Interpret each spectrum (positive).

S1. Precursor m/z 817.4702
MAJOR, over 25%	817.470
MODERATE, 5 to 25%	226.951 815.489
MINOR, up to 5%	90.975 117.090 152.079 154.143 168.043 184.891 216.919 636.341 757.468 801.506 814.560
Ion formula C40H74KO14+; adduct and structure open. This ion alone may not settle the call. Observed at 874 s.

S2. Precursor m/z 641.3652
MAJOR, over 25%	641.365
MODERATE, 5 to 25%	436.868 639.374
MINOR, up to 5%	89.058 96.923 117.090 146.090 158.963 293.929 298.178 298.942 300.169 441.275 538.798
Ion formula C32H58KO10+; adduct and structure open. This ion alone may not settle the call. Observed at 877 s.

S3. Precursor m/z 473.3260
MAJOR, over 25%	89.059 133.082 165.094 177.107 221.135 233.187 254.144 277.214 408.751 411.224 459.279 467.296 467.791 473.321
Low-mass fragments fit 89.059 C4H9O2+. Commonly read as 89.059 (polyethylene glycol unit), though other structures fit. Formula: undetermined. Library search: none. Observed at 872 s.

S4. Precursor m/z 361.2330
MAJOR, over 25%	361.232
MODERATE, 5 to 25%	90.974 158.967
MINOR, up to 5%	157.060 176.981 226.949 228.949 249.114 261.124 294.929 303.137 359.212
Tentative composition C20H34NaO4+. This scan alone may not settle the call. Observed at 866 s.

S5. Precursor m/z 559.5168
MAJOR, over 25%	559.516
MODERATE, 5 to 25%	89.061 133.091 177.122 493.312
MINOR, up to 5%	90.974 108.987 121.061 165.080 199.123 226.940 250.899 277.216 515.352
Low-mass fragments fit 89.061 C4H9O2+. Commonly read as 89.061 (polyethylene glycol unit), though other structures fit. Formula: undetermined. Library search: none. Observed at 859 s.

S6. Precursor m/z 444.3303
MAJOR, over 25%	315.179 [C16H27O6+] 427.305 [C24H43O6+] 444.331 [C24H46NO6+ precursor]
MODERATE, 5 to 25%	89.059 121.064 [C8H9O+] 133.083 165.088 233.188 [C16H25O+] 277.217 316.182 428.308
MINOR, up to 5%	227.123 234.194
Likely CC(C)(C)CC(C)(C)c1ccc(OCCOCCOCCOCCOCCO)cc1 (C24H42O6, [M+NH4]+). Confidence 0.75. Observed at 859 s.
Structure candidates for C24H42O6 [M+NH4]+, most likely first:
  CC(C)(C)CC(C)(C)c1ccc(OCCOCCOCCOCCOCCO)cc1 (75%)
  CCCCCC(C)(C)c1ccc(OCCOCCOCCOCCOCCO)cc1 (5%)
  none of these (20%)

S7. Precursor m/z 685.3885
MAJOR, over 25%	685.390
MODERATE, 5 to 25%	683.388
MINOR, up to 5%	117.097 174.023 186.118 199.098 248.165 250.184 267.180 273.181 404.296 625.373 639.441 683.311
Ion formula C34H62KO11+; adduct and structure open. This ion alone may not settle the call. Observed at 863 s.

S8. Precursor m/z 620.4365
MAJOR, over 25%	603.409 [C32H59O10+] 620.435 [C32H62NO10+ precursor]
MODERATE, 5 to 25%	89.057 133.084 [C6H13O3+] 233.189 [C16H25O+] 277.214 [C18H29O2+] 604.411
MINOR, up to 5%	121.062 147.078 165.090 [C10H13O2+] 177.110 [C8H17O4+] 278.216 491.285 [C24H43O10+] 605.412
[M+NH4]+ of C32H58O10; best candidate, uncertain: Igepal CA, CC(C)(C)CC(C)(C)c1ccc(OCCOCCOCCOCCOCCOCCOCCOCCOCCO)cc1. Likely class: Benzene and substituted derivatives. Confidence 0.59. Observed at 877 s.
Structure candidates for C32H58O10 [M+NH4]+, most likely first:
  Igepal CA, CC(C)(C)CC(C)(C)c1ccc(OCCOCCOCCOCCOCCOCCOCCOCCOCCO)cc1 (59%)
  CCCCCCCCc1ccc(OCCOCCOCCOCCOCCOCCOCCOCCOCCO)cc1 (13%)
  none of these (28%)

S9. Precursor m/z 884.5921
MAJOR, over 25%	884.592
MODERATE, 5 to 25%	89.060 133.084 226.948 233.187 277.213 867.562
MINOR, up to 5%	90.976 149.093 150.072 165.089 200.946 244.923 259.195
Losses from the precursor: NH3 to 867.562. Low-mass fragments fit 89.060 C4H9O2+. Commonly read as 89.060 (polyethylene glycol unit), though other structures fit. Formula: undetermined. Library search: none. Observed at 878 s.

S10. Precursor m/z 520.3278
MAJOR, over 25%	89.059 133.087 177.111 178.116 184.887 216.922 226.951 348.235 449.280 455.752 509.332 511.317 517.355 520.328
Tentative composition C22H50NO12+. This scan alone may not settle the call. Observed at 863 s.

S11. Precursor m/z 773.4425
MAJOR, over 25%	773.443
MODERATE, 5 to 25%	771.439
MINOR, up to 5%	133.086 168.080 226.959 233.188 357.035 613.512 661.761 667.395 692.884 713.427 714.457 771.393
Tentative composition C41H66NaO12+. Observed at 864 s.

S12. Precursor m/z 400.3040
MAJOR, over 25%	271.153 [C14H23O5+] 383.276 [C22H39O5+]
MODERATE, 5 to 25%	89.059 93.070 [C7H9+] 121.063 [C8H9O+] 133.086 165.088 209.113 234.197 272.157 277.223 384.274 [C21H38NO5+] 398.208
MINOR, up to 5%	385.237
[M+NH4]+ of C22H38O5; best candidate, uncertain: Triton X-45(n=4), CC(C)(C)CC(C)(C)c1ccc(OCCOCCOCCOCCO)cc1. Confidence 0.54. Observed at 872 s.
Structure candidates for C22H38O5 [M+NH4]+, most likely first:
  Triton X-45(n=4), CC(C)(C)CC(C)(C)c1ccc(OCCOCCOCCOCCO)cc1 (54%)
  none of these (46%)

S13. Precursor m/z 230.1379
MAJOR, over 25%	230.138 [C12H16N5+ precursor]
MODERATE, 5 to 25%	124.085 [C6H10N3+] 148.087 [C8H10N3+] 189.112 [C10H13N4+] 213.112 [C12H13N4+]
MINOR, up to 5%	90.975 134.960 147.088 165.960 192.070 204.988 212.238
Ion formula C12H16N5+; adduct and structure open. This scan alone may not settle the call. Confidence 0.95. Observed at 879 s.

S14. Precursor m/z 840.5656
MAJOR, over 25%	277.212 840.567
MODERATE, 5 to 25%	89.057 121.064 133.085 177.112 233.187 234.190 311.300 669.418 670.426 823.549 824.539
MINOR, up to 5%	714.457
Ion formula C42H82NO15+; adduct and structure open. This scan alone may not settle the call. Observed at 863 s.

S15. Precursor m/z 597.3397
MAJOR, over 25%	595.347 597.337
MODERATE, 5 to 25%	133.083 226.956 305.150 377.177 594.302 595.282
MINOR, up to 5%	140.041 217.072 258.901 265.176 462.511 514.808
Ion formula C30H54KO9+; adduct and structure open. This ion alone may not settle the call. Observed at 877 s.

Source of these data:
Species: Citrus sinensis
Mass spectrometer: maXis 4G
Extract: ethanol (100%)
Material: leaf
Data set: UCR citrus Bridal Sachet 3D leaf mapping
Keywords: citrus, orange, HLB, greening, leaf
